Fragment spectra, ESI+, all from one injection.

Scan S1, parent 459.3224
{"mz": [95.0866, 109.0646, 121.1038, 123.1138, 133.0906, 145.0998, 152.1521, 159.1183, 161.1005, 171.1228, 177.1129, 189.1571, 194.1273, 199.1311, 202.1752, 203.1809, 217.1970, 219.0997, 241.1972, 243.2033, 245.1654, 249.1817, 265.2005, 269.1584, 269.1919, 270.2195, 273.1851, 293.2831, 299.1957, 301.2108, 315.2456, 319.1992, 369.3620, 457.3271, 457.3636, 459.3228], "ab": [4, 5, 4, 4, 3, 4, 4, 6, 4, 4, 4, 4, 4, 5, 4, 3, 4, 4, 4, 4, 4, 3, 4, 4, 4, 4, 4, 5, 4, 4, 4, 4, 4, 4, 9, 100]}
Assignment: Tentative composition C30H44NaO2+. Another ion of the same compound would help confirm this. Eluted at 502 s.

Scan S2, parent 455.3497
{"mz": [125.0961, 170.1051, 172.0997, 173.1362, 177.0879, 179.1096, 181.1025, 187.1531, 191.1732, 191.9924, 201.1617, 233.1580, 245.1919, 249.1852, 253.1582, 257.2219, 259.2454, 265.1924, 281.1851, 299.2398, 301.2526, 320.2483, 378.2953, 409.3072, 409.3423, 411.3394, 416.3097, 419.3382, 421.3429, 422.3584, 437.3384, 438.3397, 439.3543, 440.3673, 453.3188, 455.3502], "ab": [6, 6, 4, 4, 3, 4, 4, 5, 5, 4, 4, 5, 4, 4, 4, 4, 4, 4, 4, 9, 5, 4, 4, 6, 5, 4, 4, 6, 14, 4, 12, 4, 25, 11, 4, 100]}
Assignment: Tentative composition C30H47O3+. A better scan would help confirm this. Eluted at 452 s.

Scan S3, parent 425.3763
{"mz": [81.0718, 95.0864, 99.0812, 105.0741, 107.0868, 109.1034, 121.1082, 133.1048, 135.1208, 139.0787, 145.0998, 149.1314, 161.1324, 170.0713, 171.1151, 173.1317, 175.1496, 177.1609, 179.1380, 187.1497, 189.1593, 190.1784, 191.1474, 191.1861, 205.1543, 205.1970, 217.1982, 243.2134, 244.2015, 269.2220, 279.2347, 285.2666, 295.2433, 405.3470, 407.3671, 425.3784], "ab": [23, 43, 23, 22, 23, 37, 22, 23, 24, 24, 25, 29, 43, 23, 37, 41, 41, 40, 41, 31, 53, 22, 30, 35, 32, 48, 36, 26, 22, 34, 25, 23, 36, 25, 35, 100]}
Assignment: Tentative composition C30H49O+. Eluted at 493 s.

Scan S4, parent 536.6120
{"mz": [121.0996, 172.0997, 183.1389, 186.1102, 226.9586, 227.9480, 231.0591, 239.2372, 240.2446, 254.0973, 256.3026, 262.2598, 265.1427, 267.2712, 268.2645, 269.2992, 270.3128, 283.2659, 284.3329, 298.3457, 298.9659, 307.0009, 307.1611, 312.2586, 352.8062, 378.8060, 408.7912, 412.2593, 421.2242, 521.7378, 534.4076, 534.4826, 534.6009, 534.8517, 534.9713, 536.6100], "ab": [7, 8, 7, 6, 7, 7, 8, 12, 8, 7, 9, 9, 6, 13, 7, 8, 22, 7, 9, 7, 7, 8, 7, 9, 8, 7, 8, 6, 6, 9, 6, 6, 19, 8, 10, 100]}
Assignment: Tentative composition C37H78N+. Eluted at 594 s.

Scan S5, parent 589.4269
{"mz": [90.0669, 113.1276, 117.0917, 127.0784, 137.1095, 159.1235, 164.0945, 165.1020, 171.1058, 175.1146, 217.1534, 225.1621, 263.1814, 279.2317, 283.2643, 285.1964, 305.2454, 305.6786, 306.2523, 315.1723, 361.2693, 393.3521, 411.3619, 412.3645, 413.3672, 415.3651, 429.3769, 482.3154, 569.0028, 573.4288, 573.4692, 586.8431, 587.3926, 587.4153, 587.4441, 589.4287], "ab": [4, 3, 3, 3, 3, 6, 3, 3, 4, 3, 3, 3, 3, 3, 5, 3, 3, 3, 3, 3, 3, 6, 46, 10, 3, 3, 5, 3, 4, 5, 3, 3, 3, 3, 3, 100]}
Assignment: Tentative composition C39H57O4+. Eluted at 454 s.
Fragment ions: m/z 117.0917 C6H13O2+ | m/z 279.2317 C18H31O2+ | m/z 283.2643 C18H35O2+ | m/z 315.1723 C23H23O+ | m/z 393.3521 C29H45+ loss of C10H12O4 | m/z 411.3619 C29H47O+ loss of C10H10O3 | m/z 589.4287 precursor

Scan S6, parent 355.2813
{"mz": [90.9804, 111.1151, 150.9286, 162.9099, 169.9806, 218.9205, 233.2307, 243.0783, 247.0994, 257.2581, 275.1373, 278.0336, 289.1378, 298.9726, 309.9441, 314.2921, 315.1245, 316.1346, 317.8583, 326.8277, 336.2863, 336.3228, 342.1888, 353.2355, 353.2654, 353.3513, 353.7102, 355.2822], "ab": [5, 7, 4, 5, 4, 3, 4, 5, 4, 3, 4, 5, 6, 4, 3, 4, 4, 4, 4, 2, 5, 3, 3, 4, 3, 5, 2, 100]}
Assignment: Tentative composition C19H40NaO4+. Another ion of the same compound would help confirm this. Eluted at 573 s.

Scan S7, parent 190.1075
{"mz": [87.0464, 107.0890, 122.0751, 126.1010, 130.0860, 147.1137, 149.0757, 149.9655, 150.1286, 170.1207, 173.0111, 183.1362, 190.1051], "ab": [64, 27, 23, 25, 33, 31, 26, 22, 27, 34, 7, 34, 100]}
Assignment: Mass differences fit C2H4O2 to 130.0860. No confident formula. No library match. Eluted at 448 s.

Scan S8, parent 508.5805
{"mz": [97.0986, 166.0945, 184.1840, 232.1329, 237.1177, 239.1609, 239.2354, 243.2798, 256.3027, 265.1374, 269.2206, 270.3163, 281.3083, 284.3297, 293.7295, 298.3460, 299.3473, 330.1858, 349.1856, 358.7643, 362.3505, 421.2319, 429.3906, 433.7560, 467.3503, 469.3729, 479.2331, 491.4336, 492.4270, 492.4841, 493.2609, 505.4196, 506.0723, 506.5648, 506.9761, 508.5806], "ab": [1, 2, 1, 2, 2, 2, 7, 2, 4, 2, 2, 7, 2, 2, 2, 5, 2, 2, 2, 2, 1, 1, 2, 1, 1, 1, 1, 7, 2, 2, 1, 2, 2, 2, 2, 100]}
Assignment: Tentative composition C35H74N+. A better scan would help confirm this. Eluted at 535 s.

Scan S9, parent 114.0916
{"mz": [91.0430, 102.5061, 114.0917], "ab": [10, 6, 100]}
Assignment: The ion is C6H12NO+. A better scan would help confirm this. Eluted at 455 s.

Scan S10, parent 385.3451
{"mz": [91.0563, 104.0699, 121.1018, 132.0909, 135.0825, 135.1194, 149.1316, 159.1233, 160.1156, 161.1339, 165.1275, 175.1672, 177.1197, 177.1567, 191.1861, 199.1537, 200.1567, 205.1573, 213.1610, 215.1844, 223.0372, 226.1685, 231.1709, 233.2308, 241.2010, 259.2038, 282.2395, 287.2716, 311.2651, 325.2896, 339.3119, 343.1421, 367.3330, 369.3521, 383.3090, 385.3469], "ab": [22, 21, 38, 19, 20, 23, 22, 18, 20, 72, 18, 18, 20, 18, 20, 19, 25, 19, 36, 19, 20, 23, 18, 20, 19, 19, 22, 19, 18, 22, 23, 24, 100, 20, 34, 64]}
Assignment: Mass differences fit H2O to 367.3330. Fragments with one fitting formula: 159.1233 C6H15N4O+, 121.1018 C9H13+, 104.0699 C4H10NO2+. No confident formula. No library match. Eluted at 460 s.

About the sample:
Source: Homo sapiens
Instrument: maXis
Preparation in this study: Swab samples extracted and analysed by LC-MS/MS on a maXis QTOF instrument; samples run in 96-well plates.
Run details: material: skin of right hand
Dataset: Amazon skin and environmental samples
